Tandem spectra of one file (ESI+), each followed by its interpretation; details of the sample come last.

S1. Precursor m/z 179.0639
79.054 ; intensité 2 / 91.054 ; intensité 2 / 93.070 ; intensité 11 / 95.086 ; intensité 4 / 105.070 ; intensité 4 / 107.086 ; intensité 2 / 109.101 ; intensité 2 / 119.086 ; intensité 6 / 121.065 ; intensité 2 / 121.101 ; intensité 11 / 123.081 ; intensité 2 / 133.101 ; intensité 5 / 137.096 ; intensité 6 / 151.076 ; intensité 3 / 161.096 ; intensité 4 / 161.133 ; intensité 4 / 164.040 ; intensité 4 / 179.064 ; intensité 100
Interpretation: Best ion formula, uncertain: C9H11N2S+. This spectrum alone may not be enough to confirm it. It comes off at 266 s.

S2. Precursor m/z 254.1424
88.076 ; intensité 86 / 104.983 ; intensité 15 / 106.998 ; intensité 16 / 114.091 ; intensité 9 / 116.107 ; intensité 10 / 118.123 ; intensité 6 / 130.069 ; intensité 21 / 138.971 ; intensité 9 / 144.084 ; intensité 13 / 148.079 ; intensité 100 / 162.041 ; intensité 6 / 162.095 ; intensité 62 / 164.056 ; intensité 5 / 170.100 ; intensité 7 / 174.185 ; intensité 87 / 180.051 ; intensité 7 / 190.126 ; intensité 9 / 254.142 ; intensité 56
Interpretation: Ranked ion formulas (unconfirmed): C10H24NO4S+ (78% of fragment height). Losses from the precursor: SO3 to 174.185. Small ions: 174.185 C10H24NO+, 118.123 C6H16NO+, 116.107 C6H14NO+, 88.076 C4H10NO+. It comes off at 237 s.

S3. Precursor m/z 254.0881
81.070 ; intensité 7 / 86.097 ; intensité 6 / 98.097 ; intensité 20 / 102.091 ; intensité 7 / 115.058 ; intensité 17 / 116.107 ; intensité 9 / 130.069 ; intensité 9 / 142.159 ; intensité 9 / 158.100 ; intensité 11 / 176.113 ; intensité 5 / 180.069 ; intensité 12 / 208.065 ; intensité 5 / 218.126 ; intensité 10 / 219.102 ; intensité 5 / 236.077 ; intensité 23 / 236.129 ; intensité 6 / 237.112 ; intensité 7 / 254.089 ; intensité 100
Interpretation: Assigned ions: 236.077 C9H18NO2S2+, 98.097 C6H12N+. Best ion formula, uncertain: C9H20NO3S2+. Estimated probability 0.67. It comes off at 276 s.

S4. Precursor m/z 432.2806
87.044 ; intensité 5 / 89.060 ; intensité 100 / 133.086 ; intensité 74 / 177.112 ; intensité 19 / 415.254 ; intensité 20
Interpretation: Fragments: 133.086 C6H13O3+, 89.060 C4H9O2+. [M+NH4]+ of C18H38O10, probably Nonaethylene glycol, OCCOCCOCCOCCOCCOCCOCCOCCOCCO. Likely class: Organooxygen compounds. Estimated probability 0.88. It comes off at 235 s.
Structure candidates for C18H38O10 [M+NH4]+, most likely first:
  Nonaethylene glycol, OCCOCCOCCOCCOCCOCCOCCOCCOCCO, p=0.88
  something else, p=0.12

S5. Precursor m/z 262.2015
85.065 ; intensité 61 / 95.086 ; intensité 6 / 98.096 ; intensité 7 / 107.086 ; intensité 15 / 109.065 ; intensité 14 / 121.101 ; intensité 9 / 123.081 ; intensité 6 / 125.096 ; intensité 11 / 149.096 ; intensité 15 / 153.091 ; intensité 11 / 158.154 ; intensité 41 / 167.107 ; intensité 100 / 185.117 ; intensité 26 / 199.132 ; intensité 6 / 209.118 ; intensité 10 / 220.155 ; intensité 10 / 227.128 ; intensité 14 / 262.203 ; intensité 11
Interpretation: The ion is C13H28NO4+. This scan alone may not settle the call. Estimated probability 0.91. It comes off at 250 s.

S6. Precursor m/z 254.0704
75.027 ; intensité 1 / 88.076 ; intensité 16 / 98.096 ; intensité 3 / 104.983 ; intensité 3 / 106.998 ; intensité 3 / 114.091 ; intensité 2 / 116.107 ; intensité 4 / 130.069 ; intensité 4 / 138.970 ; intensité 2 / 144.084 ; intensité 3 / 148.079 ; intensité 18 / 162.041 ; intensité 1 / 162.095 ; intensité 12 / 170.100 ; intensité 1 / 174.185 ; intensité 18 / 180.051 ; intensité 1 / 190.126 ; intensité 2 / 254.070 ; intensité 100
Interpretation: Small ions: 162.041 C6H4N5O+, 116.107 C6H14NO+, 114.091 C6H12NO+, 98.096 C6H12N+, 88.076 C4H10NO+. It comes off at 234 s.

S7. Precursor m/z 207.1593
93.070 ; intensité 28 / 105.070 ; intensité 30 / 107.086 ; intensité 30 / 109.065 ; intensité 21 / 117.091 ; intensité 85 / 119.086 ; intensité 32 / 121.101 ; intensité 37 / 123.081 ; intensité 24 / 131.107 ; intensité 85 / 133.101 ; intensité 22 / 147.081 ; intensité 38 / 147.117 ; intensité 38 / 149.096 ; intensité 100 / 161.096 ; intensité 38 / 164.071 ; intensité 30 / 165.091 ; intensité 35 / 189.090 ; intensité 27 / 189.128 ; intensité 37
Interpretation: Main product ions: 131.107 C7H15O2+, 121.101 C9H13+, 117.091 C6H13O2+. C10H23O4+; most likely C10H22O4 as [M+H]+. No structure assigned. It comes off at 269 s.

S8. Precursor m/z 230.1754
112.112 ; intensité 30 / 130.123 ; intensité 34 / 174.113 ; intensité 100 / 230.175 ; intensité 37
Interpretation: Fragments: 174.113 C8H16NO3+, 130.123 C7H16NO+, 112.112 C7H14N+. [M+H]+ of C12H23NO3, probably Icaridin, CCC(C)OC(=O)N1CCCCC1CCO. Likely class: Piperidines. Estimated probability 0.81. It comes off at 271 s.
Structure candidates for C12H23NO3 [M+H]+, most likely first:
  Icaridin, CCC(C)OC(=O)N1CCCCC1CCO, p=0.81
  something else, p=0.19

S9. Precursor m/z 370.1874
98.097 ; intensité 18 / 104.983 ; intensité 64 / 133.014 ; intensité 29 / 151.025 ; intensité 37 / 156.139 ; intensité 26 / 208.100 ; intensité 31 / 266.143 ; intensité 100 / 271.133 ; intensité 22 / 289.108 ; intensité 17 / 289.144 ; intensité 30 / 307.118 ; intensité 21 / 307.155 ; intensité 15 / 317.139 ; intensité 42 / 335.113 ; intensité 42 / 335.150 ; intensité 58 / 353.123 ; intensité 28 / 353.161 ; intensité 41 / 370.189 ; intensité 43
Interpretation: Best ion formula, uncertain: C18H28NO7+. This scan alone may not settle the call. Estimated probability 0.88. It comes off at 271 s.

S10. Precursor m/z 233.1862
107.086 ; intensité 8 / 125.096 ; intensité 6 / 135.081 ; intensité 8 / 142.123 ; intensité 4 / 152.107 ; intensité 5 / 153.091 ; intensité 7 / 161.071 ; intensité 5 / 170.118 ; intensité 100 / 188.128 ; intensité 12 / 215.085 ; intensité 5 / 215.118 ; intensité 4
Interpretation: Peaks explained: 188.128 C9H18NO3+, 170.118 C9H16NO2+, 107.086 C8H11+. C11H25N2O3+; most likely C11H21NO3 as [M+NH4]+. No structure assigned. Estimated probability 0.85. It comes off at 243 s.
Structure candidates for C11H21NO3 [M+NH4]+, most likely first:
  ethyl 9-amino-9-oxononanoate, CCOC(=O)CCCCCCCC(N)=O, p=0.11
  something else, p=0.89

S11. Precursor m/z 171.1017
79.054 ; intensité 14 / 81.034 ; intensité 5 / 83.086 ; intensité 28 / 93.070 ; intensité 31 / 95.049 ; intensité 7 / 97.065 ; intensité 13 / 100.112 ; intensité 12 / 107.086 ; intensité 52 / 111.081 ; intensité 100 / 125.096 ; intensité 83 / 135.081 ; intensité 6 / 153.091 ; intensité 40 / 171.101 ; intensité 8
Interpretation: Assigned ions: 153.091 C9H13O2+, 125.096 C8H13O+, 111.081 C7H11O+, 107.086 C8H11+. C9H15O3+; most likely C9H14O3 as [M+H]+. No structure assigned. Likely class: Lactones. Estimated probability 0.90. It comes off at 258 s.

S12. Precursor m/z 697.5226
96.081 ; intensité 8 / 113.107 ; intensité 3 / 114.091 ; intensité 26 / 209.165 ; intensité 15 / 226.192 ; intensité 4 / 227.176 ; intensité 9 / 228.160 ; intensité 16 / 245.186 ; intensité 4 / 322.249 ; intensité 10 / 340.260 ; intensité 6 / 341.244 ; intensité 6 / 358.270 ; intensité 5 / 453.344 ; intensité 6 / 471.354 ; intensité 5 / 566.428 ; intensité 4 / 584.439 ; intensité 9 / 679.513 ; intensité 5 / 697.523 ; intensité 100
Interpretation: Fragments: 228.160 C12H22NO3+, 114.091 C6H12NO+. [M+H]+ of C36H68N6O7, probably NCCCCCC(=O)NCCCCCC(=O)NCCCCCC(=O)NCCCCCC(=O)NCCCCCC(=O)NCCCCCC(=O)O. Estimated probability 0.79. It comes off at 276 s.
Structure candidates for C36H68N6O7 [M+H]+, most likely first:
  NCCCCCC(=O)NCCCCCC(=O)NCCCCCC(=O)NCCCCCC(=O)NCCCCCC(=O)NCCCCCC(=O)O, p=0.79
  something else, p=0.21

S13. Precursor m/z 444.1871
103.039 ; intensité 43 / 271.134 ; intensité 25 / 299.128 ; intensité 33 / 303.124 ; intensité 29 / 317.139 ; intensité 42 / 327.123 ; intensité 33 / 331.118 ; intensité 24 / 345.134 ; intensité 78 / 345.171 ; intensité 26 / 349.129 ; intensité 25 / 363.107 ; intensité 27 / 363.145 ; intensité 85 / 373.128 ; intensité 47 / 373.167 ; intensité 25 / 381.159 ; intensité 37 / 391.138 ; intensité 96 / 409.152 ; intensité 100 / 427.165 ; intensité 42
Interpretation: Fragment formulas: 391.138 C20H23O8+, 363.145 C19H23O7+. C20H30NO10+; most likely C20H26O10 as [M+NH4]+. No structure assigned. Estimated probability 0.97. It comes off at 267 s.

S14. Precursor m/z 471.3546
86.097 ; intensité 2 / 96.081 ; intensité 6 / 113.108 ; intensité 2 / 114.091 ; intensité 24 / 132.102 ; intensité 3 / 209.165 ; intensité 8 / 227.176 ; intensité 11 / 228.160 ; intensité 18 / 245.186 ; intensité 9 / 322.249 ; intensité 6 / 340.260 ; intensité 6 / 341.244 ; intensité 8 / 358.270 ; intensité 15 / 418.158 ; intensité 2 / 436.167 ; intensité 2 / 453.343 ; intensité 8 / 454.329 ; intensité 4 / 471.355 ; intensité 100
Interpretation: Assigned ions: 358.270 C18H36N3O4+, 245.186 C12H25N2O3+, 228.160 C12H22NO3+, 227.176 C12H23N2O2+, 209.165 C12H21N2O+, 114.091 C6H12NO+. [M+H]+ of C24H46N4O5; best candidate, uncertain: NCCCCCC(=O)NCCCCCC(=O)NCCCCCC(=O)NCCCCCC(=O)O. Likely class: Fatty Acyls. Estimated probability 0.58. It comes off at 239 s.
Structure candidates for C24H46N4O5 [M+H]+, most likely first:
  NCCCCCC(=O)NCCCCCC(=O)NCCCCCC(=O)NCCCCCC(=O)O, p=0.58
  something else, p=0.42

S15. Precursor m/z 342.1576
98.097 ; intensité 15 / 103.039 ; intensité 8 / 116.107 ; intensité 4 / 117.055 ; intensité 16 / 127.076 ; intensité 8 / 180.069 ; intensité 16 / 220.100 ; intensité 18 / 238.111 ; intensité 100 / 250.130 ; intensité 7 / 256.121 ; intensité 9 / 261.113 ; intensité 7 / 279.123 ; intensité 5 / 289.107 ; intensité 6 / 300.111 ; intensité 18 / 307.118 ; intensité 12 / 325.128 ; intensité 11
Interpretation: Ranked ion formulas (unconfirmed): C16H25ClN3O3+ (63% of fragment height). Losses from the precursor: C3H6 to 300.111. Small ions: 127.076 C7H11O2+, 117.055 C5H9O3+, 103.039 C4H7O3+, 98.097 C6H12N+. It comes off at 238 s.

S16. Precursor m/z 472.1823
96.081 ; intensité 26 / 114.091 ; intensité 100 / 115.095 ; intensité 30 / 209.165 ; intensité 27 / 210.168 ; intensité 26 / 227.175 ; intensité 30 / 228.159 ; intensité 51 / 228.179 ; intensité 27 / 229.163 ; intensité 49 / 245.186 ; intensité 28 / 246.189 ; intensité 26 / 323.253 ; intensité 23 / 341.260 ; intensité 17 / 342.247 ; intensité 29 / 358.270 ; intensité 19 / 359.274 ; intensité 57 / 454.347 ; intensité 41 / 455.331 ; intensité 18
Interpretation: The ion is C21H30NO11+. It comes off at 232 s.

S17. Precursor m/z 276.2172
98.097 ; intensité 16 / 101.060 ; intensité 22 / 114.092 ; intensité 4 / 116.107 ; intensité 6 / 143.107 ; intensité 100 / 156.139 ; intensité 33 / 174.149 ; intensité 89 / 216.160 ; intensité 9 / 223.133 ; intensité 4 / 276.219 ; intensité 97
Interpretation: Assigned ions: 174.149 C9H20NO2+, 156.139 C9H18NO+, 143.107 C8H15O2+. Best ion formula, uncertain: C14H30NO4+. Estimated probability 0.75. It comes off at 259 s.

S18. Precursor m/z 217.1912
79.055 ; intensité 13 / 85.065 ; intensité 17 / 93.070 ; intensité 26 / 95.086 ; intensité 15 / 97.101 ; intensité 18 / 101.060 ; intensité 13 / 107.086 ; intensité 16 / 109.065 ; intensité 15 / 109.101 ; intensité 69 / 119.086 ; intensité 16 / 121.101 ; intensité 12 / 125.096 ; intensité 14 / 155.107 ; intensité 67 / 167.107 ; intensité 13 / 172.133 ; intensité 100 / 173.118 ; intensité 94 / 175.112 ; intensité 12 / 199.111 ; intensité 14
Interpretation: Possibly a dimer of the ion at 109.101. Losses from the precursor: C2H7N to 172.133. Small ions: 172.133 C9H18NO2+, 109.101 C8H13+, 101.060 C5H9O2+, 97.101 C7H13+, 95.086 C7H11+, 85.065 C5H9O+. It comes off at 258 s.

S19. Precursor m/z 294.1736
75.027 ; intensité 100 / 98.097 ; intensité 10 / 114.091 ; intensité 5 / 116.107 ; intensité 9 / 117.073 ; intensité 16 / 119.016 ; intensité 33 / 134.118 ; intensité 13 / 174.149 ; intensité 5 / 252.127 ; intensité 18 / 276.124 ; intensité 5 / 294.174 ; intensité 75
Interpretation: Fragment formulas: 252.127 C10H22NO4S+, 119.016 C4H7O2S+, 75.027 C3H7S+. Best ion formula, uncertain: C13H28NO4S+. Estimated probability 0.75. It comes off at 252 s.

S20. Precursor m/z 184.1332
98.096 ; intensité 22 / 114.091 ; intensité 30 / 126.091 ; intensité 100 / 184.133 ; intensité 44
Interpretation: Main product ions: 126.091 C7H12NO+, 114.091 C6H12NO+. C10H18NO2+; most likely C10H17NO2 as [M+H]+. No structure assigned. Estimated probability 0.80. It comes off at 254 s.
Structure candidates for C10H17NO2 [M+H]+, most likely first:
  1-(3-oxobutyl)azepan-2-one, CC(=O)CCN1CCCCCC1=O, p=0.32
  something else, p=0.68

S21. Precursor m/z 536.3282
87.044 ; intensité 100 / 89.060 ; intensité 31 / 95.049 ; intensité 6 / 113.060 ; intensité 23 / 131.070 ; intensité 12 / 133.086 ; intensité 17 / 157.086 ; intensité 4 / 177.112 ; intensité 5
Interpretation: Assigned ions: 133.086 C6H13O3+, 113.060 C6H9O2+, 89.060 C4H9O2+, 87.044 C4H7O2+. C22H50NO13+; most likely C22H46O13 as [M+NH4]+. No structure assigned. Estimated probability 0.83. It comes off at 246 s.

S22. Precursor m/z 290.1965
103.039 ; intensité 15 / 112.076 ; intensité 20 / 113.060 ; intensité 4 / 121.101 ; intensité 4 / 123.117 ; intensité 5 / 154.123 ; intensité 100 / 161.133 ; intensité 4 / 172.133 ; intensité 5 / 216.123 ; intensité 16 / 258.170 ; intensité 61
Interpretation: Fragment formulas: 258.170 C13H24NO4+, 216.123 C10H18NO4+, 172.133 C9H18NO2+, 154.123 C9H16NO+, 112.076 C6H10NO+, 103.039 C4H7O3+. Best ion formula, uncertain: C14H28NO5+. Estimated probability 0.53. It comes off at 273 s.

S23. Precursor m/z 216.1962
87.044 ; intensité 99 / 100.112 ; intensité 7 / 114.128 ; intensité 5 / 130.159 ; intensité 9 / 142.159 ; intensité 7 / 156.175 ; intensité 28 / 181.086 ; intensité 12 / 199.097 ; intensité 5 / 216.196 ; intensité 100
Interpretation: Fragment formulas: 156.175 C10H22N+, 87.044 C4H7O2+. C12H26NO2+; most likely C12H25NO2 as [M+H]+. No structure assigned. Estimated probability 0.86. It comes off at 246 s.
Structure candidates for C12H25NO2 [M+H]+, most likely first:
  2-(dibutylamino)ethyl acetate, CCCCN(CCCC)CCOC(C)=O (in silico), p=0.19
  something else, p=0.81

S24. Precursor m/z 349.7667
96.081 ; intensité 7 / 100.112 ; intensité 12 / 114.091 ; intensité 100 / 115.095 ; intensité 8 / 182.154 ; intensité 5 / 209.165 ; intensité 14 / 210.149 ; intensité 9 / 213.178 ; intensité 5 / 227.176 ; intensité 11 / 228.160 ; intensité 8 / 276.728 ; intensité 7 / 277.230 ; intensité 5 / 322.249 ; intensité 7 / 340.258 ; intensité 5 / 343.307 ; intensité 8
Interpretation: Small ions: 114.091 C6H12NO+, 100.112 C6H14N+, 96.081 C6H10N+. It comes off at 277 s.

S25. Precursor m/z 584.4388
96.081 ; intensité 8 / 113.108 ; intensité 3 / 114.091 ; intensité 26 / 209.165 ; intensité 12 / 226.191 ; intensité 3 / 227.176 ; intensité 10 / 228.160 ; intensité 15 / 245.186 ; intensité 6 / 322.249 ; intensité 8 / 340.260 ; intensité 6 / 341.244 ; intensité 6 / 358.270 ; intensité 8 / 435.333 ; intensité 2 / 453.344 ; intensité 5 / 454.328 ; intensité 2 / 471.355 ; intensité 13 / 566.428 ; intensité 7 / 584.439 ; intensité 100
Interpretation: Assigned ions: 471.355 C24H47N4O5+, 322.249 C18H32N3O2+, 228.160 C12H22NO3+, 227.176 C12H23N2O2+, 209.165 C12H21N2O+, 114.091 C6H12NO+. [M+H]+ of C30H57N5O6, probably NCCCCCC(=O)NCCCCCC(=O)NCCCCCC(=O)NCCCCCC(=O)NCCCCCC(=O)O. Likely class: Fatty Acyls. Estimated probability 0.80. It comes off at 244 s.
Structure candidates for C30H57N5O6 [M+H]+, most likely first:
  NCCCCCC(=O)NCCCCCC(=O)NCCCCCC(=O)NCCCCCC(=O)NCCCCCC(=O)O, p=0.80
  something else, p=0.20

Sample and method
Source given for the study: environmental samples
MS platform: Q Exactive
Study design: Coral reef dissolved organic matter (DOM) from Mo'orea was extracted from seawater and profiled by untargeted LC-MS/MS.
Method: Q Exactive LC-MS/MS, PPL extract
Material: seawater DOM (PPL extract)
Setting: coral reef, Mo'orea
Dataset: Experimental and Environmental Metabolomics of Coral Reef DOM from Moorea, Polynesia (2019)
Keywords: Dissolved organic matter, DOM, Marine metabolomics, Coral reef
